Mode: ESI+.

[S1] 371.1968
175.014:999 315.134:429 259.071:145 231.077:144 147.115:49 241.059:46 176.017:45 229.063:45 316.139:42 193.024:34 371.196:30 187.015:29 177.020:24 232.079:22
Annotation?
Likely formula C19H31O5P ([M+H]+, ion C19H32O5P+). Estimated probability 0.75. RT = 5.8 min.
Chance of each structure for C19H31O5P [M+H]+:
  CC1(CO)COP(=O)(Oc2ccc(C(C)(C)C)cc2C(C)(C)C)OC1 (in silico), p=0.15
  none of these, p=0.85
Fragment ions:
  371.196: precursor
  315.134: C15H24O5P+ (C4H8 lost)
  259.071: C11H16O5P+
  231.077: C10H16O4P+
  229.063: C10H14O4P+
  175.014: C6H8O4P+

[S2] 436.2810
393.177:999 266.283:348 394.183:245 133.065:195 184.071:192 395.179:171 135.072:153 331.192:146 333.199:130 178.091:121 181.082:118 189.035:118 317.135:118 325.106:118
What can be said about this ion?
Ion formula C21H43NO6P+; adduct and structure open. Another ion of the same compound would help confirm this. Some main peaks are unassigned, so the spectrum may be mixed. RT = 5.9 min

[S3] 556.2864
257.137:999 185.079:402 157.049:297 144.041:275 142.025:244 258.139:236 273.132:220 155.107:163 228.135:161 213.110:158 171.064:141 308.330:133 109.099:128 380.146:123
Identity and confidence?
Ranked ion formulas (unconfirmed): C29H43NNaO8+ 0.10. Low-mass fragments fit 155.107 C9H15O2+. RT = 5.9 min

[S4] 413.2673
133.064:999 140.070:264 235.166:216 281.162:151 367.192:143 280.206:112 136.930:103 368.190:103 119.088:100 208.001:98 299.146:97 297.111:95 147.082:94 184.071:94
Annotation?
Tentative composition C26H37O4+. Some main peaks are unassigned, so the spectrum may be mixed. RT = 6.1 min

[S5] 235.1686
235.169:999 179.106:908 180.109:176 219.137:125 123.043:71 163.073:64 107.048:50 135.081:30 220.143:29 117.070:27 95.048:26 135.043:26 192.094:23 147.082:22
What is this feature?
[M+H]+ of C15H22O2, probably 3,5-Ditert-butyl-4-hydroxybenzaldehyde, CC(C)(C)c1cc(C=O)cc(C(C)(C)C)c1O. Estimated probability 0.87. RT = 6.1 min.
Chance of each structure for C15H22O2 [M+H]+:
  3,5-Ditert-butyl-4-hydroxybenzaldehyde, CC(C)(C)c1cc(C=O)cc(C(C)(C)C)c1O, p=0.87
  3,5-Di-tert-butylsalicylaldehyde, CC(C)(C)c1cc(C=O)c(O)c(C(C)(C)C)c1, p=0.05
  none of these, p=0.08
Fragment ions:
  235.169: precursor
  219.137: C14H19O2+ (CH4 lost)
  179.106: C11H15O2+ (C4H8 lost)
  123.043: C7H7O2+
  107.048: C7H7O+

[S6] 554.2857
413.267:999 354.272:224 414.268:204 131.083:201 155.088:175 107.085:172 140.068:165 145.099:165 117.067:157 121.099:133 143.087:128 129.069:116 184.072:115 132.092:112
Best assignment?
Mass differences fit C2H8NO4P to 413.267. RT = 6.1 min

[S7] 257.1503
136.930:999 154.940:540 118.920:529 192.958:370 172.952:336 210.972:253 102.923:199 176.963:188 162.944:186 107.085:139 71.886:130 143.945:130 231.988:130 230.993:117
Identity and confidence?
Ion formula C15H22NaO2+; adduct and structure open. Another ion of the same compound would help confirm this. Some main peaks are unassigned, so the spectrum may be mixed. RT = 6.1 min

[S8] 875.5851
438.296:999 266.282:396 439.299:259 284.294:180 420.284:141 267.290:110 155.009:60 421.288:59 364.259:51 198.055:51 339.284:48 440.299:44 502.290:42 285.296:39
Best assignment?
Tentative composition C42H89N2O12P2+. Estimated probability 0.58. RT = 6.1 min.
Fragment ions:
  420.284: C21H43NO5P+
  284.294: C18H38NO+
  266.282: C18H36N+
  198.055: C12H8NO2+

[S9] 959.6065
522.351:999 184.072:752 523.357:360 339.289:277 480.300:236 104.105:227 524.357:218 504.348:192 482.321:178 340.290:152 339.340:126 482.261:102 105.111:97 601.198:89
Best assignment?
Tentative composition C46H93N2O14P2+. This scan alone may not settle the call. RT = 6.2 min

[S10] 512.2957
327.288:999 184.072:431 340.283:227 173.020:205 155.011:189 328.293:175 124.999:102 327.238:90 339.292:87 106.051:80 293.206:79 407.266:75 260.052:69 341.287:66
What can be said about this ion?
Tentatively the lipid LPS 17:0 (C23H46NO9P, [M+H]+). Estimated probability 0.56. RT = 6.2 min.
Fragment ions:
  340.283: C20H38NO3+
  327.288: C20H39O3+
  260.052: C6H15NO8P+
  173.020: C3H10O6P+
  155.011: C3H8O5P+
  124.999: C2H6O4P+
  106.051: C3H8NO3+

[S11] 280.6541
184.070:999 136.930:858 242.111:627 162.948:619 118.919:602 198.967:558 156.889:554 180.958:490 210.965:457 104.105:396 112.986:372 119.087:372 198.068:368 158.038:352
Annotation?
Likely inorganic or metal-containing ion. This scan alone may not settle the call. Estimated probability 0.78. RT = 6.2 min

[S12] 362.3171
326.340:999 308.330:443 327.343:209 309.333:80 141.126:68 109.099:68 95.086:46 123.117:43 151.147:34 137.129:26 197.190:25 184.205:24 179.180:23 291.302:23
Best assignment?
Tentative composition C21H45ClNO+. Estimated probability 0.59. RT = 6.2 min.
Fragment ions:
  326.340: C21H44NO+ (HCl lost)
  308.330: C21H42N+ (H3ClO lost)
  141.126: C9H17O+
  123.117: C9H15+
  95.086: C7H11+

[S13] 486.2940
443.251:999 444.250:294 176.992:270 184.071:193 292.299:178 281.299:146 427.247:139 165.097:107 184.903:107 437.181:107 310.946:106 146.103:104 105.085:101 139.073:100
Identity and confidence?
Tentatively the lipid LPE O-18:2 (C23H46NO6P, [M+Na]+). This scan alone may not settle the call. Estimated probability 0.55. RT = 6.4 min.
Fragment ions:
  444.250: C20H40NNaO6P+ (C3H6 lost)
  443.251: C21H41NaO6P+ (C2H5N lost)
  292.299: C20H38N+
  176.992: C3H7NaO5P+
  139.073: C6H12NaO2+

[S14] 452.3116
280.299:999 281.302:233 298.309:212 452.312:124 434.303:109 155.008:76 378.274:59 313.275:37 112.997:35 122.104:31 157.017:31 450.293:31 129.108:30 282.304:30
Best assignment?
Probably LPE O-17:1, C22H46NO6P, as [M+H]+. Estimated probability 0.86. RT = 6.4 min.
Fragment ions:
  452.312: precursor
  434.303: C22H45NO5P+ (H2O lost)
  378.274: C19H41NO4P+ (C3H6O2 lost)
  298.309: C19H40NO+
  280.299: C19H38N+

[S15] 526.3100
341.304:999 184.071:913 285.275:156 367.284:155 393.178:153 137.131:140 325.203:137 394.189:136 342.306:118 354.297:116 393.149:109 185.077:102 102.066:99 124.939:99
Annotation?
Tentatively the lipid LPS 18:0 (C24H48NO9P, [M+H]+). This scan alone may not settle the call. Estimated probability 0.51. RT = 6.4 min.
Fragment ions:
  367.284: C22H39O4+
  354.297: C21H40NO3+
  341.304: C21H41O3+
  137.131: C10H17+

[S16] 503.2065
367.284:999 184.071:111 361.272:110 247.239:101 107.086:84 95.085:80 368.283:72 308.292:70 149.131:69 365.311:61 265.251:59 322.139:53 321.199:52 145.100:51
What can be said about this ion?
Low-mass fragments fit 107.086 C8H11+, 95.085 C7H11+. RT = 6.5 min

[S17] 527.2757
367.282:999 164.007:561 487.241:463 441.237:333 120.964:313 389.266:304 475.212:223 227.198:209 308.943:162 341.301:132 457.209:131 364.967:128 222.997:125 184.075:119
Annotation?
No confident match or formula. RT = 6.5 min

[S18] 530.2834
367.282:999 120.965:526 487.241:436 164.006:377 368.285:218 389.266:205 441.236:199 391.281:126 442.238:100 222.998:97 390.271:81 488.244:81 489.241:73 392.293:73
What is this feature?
Probably PE 19:1, C24H46NO8P, as [M+Na]+. Estimated probability 0.83. RT = 6.5 min.
Fragment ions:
  487.241: C22H41NaO8P+ (C2H5N lost)
  392.293: C20H43NO4P+
  391.281: C22H40NaO4+
  389.266: C22H38NaO4+

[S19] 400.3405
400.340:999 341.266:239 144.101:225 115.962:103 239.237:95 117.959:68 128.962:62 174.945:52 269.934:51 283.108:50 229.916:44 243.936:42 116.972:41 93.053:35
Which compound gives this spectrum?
Ion formula C23H46NO4+; adduct and structure open. RT = 6.6 min

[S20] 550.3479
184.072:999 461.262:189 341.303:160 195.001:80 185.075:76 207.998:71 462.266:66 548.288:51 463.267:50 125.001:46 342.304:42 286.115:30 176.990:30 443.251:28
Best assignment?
Probably PC 19:1, C27H52NO8P, as [M+H]+. Estimated probability 0.71. RT = 6.6 min.
Fragment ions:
  461.262: C23H42O7P+ (C4H11NO lost)
  341.303: C21H41O3+

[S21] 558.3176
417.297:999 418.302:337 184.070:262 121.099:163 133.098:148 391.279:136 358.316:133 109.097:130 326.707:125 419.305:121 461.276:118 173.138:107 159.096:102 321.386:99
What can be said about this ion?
Ion formula C28H49NO8P+; adduct and structure open. RT = 6.7 min

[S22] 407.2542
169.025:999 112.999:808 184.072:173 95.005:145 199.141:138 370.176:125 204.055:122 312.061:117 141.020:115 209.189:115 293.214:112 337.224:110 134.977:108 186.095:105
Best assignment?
Likely formula C20H39O6P ([M+H]+, ion C20H40O6P+). This scan alone may not settle the call. Estimated probability 0.76. RT = 6.7 min.
Chance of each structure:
  CCCCCCCCCCCCCCCC(=O)OCC1COP(=O)(OC)O1 as [M+H]+ (in silico), p=0.11
  CCCCCCCCCCCCCCCC(=O)OCC(O)COP(=O)(O)OC as [M+H-H2O]+, p=0.06
  none of these, p=0.83
Fragment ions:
  209.189: C14H25O+
  169.025: C4H10O5P+
  112.999: CH6O4P+

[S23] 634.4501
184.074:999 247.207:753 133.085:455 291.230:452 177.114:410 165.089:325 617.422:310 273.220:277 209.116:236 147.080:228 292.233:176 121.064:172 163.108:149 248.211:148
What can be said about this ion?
Mass differences fit NH3 to 617.422. RT = 6.8 min

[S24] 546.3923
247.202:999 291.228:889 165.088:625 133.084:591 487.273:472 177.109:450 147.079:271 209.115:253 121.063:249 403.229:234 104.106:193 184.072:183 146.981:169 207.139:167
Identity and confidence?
Low-mass fragments fit 104.106 C5H14NO+. Often a marker: 104.106 (choline); isomers are possible. RT = 6.8 min

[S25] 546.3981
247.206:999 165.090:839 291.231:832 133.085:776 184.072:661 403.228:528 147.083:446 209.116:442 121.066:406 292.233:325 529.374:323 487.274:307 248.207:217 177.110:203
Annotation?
Mass differences fit NH3 to 529.374. Low-mass fragments fit 121.066 C8H9O+. RT = 6.9 min

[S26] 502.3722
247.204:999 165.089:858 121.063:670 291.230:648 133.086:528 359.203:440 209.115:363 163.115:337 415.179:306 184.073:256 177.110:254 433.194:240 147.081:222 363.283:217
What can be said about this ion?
Ion formula C27H52NO7+; adduct and structure open. Some main peaks are unassigned, so the spectrum may be mixed. RT = 6.9 min

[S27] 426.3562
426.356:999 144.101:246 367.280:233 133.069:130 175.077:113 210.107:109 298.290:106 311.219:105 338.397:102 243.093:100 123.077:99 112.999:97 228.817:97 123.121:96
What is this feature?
Tentative composition C25H48NO4+. RT = 6.9 min

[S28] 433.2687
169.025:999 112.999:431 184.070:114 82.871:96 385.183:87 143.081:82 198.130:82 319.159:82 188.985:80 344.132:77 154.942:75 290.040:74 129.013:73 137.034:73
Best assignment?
Tentative composition C22H42O6P+. This scan alone may not settle the call. Estimated probability 0.78. RT = 7.0 min.
Chance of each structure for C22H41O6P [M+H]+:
  CCCCCCCCC=CCCCCCCCC(=O)OCC1COP(=O)(OC)O1, p=0.15
  none of these, p=0.85
Fragment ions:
  169.025: C4H10O5P+
  112.999: CH6O4P+

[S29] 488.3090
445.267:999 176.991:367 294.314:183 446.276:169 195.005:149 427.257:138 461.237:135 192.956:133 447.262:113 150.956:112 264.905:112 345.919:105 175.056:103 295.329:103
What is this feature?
Tentatively the lipid LPE O-18:1 (C23H48NO6P, [M+Na]+). Estimated probability 0.58. RT = 7.0 min.
Fragment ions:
  445.267: C21H43NaO6P+ (C2H5N lost)
  427.257: C21H41NaO5P+ (C2H7NO lost)
  294.314: C20H40N+
  176.991: C3H7NaO5P+

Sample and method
Organism or sample type: Homo sapiens
Acquired on: maXis
Run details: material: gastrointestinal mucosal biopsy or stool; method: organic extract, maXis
Dataset: Human dataset
Accession: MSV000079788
